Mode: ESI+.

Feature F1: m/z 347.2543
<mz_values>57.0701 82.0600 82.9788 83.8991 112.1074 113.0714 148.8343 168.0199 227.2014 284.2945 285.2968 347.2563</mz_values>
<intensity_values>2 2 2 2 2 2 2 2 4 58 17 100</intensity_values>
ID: Composition C20H36NaO3+; not identified further. This ion alone may not settle the call. Elutes at 357 s.

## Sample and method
Source: Gorilla gorilla
Acquired on: Q Exactive
Study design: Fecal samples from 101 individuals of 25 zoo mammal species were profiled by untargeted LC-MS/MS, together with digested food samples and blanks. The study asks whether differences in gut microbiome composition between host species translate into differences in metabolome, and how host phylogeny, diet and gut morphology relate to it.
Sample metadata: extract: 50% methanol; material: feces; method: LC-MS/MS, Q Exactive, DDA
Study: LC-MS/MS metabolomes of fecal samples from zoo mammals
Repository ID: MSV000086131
